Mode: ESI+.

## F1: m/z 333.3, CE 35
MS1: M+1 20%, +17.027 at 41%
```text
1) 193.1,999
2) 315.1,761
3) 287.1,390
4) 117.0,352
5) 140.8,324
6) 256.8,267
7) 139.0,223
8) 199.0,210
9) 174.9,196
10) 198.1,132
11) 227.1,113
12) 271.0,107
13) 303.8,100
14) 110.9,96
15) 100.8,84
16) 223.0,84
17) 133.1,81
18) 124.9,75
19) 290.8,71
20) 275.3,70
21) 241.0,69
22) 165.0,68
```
Best ion formula, uncertain: C19H41O4+. The call may need more than this one scan. Observed at 2297 s.

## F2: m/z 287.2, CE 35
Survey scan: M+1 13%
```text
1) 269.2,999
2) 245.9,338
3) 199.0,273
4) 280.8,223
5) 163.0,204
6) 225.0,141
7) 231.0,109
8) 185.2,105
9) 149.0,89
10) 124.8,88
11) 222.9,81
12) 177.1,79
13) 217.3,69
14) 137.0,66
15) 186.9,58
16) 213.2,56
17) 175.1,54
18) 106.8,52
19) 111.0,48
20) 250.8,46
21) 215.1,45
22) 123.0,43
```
Best ion formula, uncertain: C16H31O4+. The call may need more than this one scan. Observed at 2264 s.

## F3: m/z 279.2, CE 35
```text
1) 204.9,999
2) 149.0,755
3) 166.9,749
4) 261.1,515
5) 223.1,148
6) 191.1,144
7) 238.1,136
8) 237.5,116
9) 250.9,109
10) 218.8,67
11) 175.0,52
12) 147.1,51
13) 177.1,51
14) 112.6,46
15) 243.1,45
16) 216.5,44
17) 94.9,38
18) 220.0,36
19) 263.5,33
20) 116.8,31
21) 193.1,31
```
Best ion formula, uncertain: C16H23O4+. The call may need more than this one scan. Observed at 2255 s.

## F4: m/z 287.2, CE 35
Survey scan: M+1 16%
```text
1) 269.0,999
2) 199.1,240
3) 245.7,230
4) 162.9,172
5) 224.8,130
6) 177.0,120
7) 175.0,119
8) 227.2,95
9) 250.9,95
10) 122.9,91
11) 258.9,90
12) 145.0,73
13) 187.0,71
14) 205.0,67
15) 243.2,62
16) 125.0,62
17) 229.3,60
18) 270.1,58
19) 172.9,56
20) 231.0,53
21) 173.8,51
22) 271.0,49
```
Best ion formula, uncertain: C16H31O4+. The call may need more than this one scan. Observed at 2235 s.

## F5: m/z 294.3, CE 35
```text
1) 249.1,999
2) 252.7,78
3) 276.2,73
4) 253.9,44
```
Best ion formula, uncertain: C15H36NO4+. The call may need more than this one scan. Observed at 2304 s.

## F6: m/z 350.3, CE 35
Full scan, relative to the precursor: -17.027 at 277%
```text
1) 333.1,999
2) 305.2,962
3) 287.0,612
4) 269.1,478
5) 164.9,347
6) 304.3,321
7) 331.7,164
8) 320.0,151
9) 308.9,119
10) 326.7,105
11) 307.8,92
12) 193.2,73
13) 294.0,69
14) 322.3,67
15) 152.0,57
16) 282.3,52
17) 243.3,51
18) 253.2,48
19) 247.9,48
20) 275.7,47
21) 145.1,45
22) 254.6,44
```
Best ion formula, uncertain: C19H44NO4+. The call may need more than this one scan. Observed at 2282 s.

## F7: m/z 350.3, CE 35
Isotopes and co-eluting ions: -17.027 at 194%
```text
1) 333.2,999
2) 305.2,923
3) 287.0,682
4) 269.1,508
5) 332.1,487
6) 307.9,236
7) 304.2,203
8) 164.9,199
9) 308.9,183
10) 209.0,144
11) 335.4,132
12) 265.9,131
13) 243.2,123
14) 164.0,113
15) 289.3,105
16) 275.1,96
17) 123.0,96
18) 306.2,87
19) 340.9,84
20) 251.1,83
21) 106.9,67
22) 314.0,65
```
Best ion formula, uncertain: C19H44NO4+. The call may need more than this one scan. Observed at 2307 s.

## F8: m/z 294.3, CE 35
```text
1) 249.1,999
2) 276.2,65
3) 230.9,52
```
Best ion formula, uncertain: C15H36NO4+. The call may need more than this one scan. Observed at 2252 s.

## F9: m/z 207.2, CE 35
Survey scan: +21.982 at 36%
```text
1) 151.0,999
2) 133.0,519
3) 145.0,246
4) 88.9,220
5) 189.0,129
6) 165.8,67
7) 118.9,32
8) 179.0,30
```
Best ion formula, uncertain: C10H23O4+. The call may need more than this one scan. Observed at 2334 s.

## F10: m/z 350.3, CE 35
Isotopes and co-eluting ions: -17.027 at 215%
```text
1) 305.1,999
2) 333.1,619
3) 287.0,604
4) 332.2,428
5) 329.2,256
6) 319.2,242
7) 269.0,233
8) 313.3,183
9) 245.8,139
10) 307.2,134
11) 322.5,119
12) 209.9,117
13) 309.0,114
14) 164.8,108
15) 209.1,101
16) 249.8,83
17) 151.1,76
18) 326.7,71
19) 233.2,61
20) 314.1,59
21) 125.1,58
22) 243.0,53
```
Best ion formula, uncertain: C19H44NO4+. The call may need more than this one scan. Observed at 2349 s.

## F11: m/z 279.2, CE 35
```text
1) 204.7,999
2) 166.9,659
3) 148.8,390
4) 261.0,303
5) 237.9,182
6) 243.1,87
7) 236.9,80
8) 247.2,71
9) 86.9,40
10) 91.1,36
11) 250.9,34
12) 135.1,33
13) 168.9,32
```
Best ion formula, uncertain: C16H23O4+. The call may need more than this one scan. Observed at 2300 s.

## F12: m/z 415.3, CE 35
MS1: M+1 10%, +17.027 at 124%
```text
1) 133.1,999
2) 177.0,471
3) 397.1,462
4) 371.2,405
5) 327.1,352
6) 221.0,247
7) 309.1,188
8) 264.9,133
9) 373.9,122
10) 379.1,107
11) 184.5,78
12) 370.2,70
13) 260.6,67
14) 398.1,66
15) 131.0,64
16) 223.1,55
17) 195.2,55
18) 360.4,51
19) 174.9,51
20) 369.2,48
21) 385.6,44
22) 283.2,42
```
Best ion formula, uncertain: C18H39O10+. The call may need more than this one scan. Observed at 2341 s.

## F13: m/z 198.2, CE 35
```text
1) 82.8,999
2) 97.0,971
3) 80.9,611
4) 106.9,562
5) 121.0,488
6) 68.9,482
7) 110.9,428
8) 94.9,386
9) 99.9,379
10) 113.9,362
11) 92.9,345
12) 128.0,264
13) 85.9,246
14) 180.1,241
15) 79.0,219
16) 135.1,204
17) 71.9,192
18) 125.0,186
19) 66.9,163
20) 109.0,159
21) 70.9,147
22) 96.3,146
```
Best ion formula, uncertain: C12H24NO+. The call may need more than this one scan. Observed at 2319 s.

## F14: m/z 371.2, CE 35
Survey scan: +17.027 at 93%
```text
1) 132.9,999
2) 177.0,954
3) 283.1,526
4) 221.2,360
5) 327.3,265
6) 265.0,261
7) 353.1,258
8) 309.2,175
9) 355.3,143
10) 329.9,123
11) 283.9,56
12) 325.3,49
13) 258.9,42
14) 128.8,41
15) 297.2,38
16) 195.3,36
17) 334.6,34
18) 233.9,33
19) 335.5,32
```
Best ion formula, uncertain: C16H35O9+. The call may need more than this one scan. Observed at 2262 s.

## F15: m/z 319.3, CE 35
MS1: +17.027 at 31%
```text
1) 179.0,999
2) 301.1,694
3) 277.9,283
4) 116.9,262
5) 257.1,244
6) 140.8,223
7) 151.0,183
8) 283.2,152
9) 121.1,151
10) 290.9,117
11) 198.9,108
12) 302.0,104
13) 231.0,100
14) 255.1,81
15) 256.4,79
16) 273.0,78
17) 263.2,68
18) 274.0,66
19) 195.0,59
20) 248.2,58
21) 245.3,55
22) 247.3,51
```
Best ion formula, uncertain: C18H39O4+. The call may need more than this one scan. Observed at 2320 s.

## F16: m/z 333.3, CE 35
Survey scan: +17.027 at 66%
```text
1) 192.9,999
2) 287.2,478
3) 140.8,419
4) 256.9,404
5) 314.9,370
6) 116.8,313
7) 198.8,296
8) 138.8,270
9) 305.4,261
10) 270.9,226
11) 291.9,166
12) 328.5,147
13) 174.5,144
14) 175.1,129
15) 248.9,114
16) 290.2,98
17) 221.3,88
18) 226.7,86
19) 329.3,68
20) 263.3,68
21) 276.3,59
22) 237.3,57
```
Best ion formula, uncertain: C19H41O4+. The call may need more than this one scan. Observed at 2271 s.

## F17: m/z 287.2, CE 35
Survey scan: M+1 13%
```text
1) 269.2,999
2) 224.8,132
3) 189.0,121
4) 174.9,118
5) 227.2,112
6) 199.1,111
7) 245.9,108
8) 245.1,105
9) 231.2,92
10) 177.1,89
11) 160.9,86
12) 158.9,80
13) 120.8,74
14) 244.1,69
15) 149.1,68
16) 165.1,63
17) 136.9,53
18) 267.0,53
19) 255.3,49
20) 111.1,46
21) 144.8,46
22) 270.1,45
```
Best ion formula, uncertain: C16H31O4+. The call may need more than this one scan. Observed at 2314 s.

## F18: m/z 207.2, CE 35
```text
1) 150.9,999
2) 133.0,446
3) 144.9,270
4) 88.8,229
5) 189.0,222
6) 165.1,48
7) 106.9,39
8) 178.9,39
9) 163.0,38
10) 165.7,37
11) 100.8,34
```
Best ion formula, uncertain: C10H23O4+. The call may need more than this one scan. Observed at 2253 s.

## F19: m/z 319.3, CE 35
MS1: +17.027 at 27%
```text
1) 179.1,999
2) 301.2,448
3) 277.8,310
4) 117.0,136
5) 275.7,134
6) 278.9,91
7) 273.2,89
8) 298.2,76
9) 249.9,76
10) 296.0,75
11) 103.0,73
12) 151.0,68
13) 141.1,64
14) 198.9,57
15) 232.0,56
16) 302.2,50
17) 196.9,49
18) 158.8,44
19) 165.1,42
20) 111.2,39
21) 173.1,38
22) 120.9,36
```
Best ion formula, uncertain: C18H39O4+. The call may need more than this one scan. Observed at 2270 s.

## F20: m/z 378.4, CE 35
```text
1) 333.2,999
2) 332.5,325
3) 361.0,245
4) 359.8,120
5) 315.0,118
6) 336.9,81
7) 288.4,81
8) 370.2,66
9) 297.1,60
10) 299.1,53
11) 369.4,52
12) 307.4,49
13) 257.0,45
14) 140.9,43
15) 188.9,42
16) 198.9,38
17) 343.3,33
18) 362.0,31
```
Best ion formula, uncertain: C21H48NO4+. The call may need more than this one scan. Observed at 2307 s.

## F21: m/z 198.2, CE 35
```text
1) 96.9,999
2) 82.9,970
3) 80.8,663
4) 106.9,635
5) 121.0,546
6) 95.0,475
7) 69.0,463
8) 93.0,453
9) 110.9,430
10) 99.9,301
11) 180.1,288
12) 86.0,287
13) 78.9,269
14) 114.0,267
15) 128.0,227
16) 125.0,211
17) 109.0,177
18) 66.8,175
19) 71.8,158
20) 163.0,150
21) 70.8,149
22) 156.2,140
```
Best ion formula, uncertain: C12H24NO+. The call may need more than this one scan. Observed at 2262 s.

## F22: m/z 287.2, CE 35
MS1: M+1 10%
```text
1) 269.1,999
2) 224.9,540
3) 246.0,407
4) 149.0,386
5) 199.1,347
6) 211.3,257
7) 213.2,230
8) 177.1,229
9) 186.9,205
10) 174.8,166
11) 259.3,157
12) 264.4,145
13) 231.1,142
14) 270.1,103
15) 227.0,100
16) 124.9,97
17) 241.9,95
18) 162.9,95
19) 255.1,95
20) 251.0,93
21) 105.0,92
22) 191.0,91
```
Best ion formula, uncertain: C16H31O4+. The call may need more than this one scan. Observed at 2346 s.

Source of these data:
Mass spectrometer: LTQ-FT (Thermo Fisher Scientific)
Sample metadata: blank or medium control
Study: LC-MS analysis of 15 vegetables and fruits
